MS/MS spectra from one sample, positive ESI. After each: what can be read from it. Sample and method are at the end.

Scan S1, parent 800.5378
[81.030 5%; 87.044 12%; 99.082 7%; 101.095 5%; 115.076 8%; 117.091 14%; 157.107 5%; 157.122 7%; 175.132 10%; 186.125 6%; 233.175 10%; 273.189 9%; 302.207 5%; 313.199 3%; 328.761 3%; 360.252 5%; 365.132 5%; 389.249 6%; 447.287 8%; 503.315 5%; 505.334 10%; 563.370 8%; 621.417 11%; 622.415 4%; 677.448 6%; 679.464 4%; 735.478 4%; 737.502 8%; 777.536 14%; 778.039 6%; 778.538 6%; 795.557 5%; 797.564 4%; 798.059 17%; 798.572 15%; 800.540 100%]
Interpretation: By mass alone: 157.122 C9H17O2+, 117.091 C6H13O2+, 87.044 C4H7O2+. No confident formula. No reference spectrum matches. RT 531 s.

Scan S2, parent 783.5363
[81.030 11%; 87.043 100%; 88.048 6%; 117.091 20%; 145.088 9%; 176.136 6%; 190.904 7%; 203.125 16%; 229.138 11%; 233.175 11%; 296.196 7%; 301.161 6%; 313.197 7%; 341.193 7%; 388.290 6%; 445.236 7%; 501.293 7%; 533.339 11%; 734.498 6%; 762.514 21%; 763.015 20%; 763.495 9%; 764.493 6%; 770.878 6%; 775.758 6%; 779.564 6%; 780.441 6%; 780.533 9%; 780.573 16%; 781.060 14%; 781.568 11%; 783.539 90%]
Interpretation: By mass alone: 117.091 C6H13O2+, 87.043 C4H7O2+. No confident formula. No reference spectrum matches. RT 532 s.

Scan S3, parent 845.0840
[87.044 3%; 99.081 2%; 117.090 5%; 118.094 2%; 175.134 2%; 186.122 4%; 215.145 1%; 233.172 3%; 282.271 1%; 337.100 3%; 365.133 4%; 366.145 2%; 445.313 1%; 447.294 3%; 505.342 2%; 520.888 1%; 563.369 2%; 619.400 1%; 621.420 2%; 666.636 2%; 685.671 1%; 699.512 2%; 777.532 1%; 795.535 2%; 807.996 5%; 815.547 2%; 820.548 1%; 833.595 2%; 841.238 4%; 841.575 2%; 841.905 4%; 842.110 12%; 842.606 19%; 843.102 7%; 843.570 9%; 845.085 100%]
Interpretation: By mass alone: 99.081 C6H11O+, 87.044 C4H7O2+. No confident formula. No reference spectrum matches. RT 532 s.

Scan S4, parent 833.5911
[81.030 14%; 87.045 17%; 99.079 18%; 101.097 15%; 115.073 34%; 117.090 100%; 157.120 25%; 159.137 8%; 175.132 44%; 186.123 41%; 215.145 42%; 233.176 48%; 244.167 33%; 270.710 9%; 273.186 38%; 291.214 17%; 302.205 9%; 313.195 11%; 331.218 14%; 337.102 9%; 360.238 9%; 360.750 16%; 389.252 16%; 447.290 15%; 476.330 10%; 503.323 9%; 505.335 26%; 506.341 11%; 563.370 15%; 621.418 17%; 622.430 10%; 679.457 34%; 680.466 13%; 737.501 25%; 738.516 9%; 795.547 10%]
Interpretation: By mass alone: 117.090 C6H13O2+. No confident formula. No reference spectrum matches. RT 534 s.

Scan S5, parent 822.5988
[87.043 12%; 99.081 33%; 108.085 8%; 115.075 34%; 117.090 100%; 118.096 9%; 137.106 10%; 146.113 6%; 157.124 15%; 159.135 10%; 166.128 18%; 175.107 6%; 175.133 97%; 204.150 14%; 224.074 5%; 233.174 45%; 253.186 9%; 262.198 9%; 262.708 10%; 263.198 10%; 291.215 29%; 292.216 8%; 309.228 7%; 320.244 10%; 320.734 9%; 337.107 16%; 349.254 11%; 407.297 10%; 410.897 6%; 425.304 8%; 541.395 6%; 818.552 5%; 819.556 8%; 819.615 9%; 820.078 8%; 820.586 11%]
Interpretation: By mass alone: 115.075 C6H11O2+, 87.043 C4H7O2+. No confident formula. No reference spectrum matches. RT 535 s.

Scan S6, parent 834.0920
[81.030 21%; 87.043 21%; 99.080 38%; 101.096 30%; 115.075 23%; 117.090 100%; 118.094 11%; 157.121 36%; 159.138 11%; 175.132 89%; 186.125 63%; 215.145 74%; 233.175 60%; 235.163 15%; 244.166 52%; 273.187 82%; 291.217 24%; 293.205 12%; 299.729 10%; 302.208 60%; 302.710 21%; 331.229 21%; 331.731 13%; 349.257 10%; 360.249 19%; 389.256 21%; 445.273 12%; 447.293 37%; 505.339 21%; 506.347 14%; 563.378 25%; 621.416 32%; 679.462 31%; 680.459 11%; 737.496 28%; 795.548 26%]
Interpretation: By mass alone: 159.138 C9H19O2+, 115.075 C6H11O2+, 101.096 C6H13O+, 99.080 C6H11O+. No confident formula. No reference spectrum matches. RT 536 s.

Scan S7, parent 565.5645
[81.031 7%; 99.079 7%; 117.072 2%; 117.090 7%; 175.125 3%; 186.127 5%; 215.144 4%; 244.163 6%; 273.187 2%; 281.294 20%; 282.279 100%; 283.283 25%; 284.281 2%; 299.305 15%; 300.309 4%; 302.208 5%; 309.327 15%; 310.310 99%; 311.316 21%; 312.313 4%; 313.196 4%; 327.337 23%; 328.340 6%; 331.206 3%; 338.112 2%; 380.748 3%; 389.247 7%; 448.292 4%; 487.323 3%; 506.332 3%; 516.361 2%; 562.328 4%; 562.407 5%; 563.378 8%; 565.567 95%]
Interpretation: Likely N-[2-(hexadecanoylamino)ethyl]octadecanamide, CCCCCCCCCCCCCCCCCC(=O)NCCNC(=O)CCCCCCCCCCCCCCC or a close isomer (C36H72N2O2, [M+H]+). RT 536 s.
Candidates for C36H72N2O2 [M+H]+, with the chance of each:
N-[2-(hexadecanoylamino)ethyl]octadecanamide, CCCCCCCCCCCCCCCCCC(=O)NCCNC(=O)CCCCCCCCCCCCCCC, p=71%
none of these, p=29%
Fragment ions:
565.567 = C36H73N2O2+ precursor
327.337 = C20H43N2O+
310.310 = C20H40NO+
309.327 = C20H41N2+
299.305 = C18H39N2O+
282.279 = C18H36NO+
281.294 = C18H37N2+

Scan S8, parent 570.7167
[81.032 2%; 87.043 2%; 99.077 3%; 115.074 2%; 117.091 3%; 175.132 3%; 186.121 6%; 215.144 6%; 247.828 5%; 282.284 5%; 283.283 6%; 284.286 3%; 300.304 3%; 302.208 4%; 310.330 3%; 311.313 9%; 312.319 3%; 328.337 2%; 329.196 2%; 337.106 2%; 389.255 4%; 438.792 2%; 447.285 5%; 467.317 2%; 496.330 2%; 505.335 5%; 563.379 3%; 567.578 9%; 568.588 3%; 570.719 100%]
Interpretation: By mass alone: 117.091 C6H13O2+, 87.043 C4H7O2+. No confident formula. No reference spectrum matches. RT 538 s.

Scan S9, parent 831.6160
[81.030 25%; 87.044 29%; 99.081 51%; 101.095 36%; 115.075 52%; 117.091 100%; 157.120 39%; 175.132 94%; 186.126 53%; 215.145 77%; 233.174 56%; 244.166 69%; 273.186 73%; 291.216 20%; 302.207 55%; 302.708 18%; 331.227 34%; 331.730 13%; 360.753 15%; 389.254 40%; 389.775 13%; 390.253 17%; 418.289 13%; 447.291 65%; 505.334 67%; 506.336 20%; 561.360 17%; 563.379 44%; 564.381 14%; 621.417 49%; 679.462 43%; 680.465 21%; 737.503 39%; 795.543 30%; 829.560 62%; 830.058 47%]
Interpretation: By mass alone: 117.091 C6H13O2+, 99.081 C6H11O+, 87.044 C4H7O2+. No confident formula. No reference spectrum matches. RT 538 s.

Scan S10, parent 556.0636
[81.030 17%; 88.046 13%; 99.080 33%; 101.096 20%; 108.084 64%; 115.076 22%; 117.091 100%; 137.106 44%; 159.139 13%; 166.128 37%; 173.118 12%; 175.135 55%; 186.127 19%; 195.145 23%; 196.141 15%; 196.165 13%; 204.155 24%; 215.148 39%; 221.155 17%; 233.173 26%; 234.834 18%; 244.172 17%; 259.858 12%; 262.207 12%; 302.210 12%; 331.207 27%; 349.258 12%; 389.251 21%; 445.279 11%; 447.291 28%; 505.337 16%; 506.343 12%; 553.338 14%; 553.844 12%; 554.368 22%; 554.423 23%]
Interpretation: By mass alone: 117.091 C6H13O2+, 115.076 C6H11O2+, 101.096 C6H13O+, 99.080 C6H11O+. No confident formula. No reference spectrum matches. RT 539 s.

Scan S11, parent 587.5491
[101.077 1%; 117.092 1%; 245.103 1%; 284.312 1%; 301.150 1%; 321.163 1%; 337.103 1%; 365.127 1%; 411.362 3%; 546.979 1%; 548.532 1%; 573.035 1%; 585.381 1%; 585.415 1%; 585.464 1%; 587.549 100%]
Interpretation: The ion is C36H72N2NaO2+. Another ion of the same compound would help confirm this. RT 539 s.

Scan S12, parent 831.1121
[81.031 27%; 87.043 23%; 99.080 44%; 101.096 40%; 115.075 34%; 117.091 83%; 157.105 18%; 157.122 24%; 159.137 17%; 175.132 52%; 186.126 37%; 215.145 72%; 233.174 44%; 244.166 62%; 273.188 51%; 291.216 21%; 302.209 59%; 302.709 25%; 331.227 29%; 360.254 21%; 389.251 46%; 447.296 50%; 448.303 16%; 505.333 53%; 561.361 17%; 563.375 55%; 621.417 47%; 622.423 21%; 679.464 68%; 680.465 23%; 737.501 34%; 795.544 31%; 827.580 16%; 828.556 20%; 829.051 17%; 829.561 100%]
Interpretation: By mass alone: 159.137 C9H19O2+, 117.091 C6H13O2+, 115.075 C6H11O2+, 101.096 C6H13O+, 99.080 C6H11O+. No confident formula. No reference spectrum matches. RT 539 s.

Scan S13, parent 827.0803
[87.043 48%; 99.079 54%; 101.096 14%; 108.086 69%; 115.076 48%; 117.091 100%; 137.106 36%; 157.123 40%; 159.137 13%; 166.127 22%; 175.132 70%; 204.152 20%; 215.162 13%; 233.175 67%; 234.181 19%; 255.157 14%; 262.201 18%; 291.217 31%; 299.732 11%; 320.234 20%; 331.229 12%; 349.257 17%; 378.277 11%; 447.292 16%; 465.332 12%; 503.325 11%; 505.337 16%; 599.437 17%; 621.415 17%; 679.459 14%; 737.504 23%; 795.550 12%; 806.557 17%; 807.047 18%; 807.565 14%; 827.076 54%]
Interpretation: By mass alone: 117.091 C6H13O2+, 115.076 C6H11O2+, 101.096 C6H13O+, 87.043 C4H7O2+. No confident formula. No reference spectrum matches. RT 540 s.

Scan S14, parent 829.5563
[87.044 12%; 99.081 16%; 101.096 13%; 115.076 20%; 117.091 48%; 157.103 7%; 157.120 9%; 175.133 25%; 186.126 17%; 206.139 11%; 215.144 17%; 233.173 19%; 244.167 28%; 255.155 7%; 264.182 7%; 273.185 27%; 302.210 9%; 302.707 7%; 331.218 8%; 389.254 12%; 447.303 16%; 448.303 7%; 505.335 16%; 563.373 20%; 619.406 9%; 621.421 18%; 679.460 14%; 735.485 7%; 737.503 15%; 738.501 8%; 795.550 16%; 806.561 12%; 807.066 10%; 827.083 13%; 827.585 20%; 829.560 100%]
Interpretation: By mass alone: 117.091 C6H13O2+, 115.076 C6H11O2+, 101.096 C6H13O+, 99.081 C6H11O+, 87.044 C4H7O2+. No confident formula. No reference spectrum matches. RT 541 s.

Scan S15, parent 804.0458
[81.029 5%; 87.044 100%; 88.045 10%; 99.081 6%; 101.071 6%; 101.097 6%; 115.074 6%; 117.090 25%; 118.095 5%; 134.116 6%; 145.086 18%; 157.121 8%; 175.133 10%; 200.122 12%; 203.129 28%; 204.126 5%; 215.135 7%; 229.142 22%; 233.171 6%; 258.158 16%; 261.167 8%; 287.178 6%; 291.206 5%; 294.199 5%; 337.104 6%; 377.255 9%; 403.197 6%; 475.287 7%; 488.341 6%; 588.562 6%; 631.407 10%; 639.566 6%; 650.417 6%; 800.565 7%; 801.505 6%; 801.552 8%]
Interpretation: By mass alone: 145.086 C7H13O3+, 101.071 C4H9N2O+, 87.044 C4H7O2+. No confident formula. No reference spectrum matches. RT 542 s.

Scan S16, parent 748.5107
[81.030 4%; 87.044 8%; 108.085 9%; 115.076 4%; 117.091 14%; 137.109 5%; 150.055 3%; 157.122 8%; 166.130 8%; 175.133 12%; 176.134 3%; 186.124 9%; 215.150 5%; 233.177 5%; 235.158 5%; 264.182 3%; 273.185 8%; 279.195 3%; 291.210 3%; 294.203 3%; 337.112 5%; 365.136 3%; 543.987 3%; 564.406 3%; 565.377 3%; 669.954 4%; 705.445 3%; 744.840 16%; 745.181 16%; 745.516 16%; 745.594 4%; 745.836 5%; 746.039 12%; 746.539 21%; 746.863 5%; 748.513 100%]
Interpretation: By mass alone: 157.122 C9H17O2+, 115.076 C6H11O2+, 87.044 C4H7O2+. No confident formula. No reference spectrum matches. RT 545 s.

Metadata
Organism: Homo sapiens
Acquired on: maXis
Preparation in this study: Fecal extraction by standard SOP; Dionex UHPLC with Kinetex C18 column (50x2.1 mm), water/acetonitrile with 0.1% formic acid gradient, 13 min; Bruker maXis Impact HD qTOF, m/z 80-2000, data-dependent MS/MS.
Material: feces
Project: Danone fermentation study
Tags: fecal, fermentation, fermented foods
MassIVE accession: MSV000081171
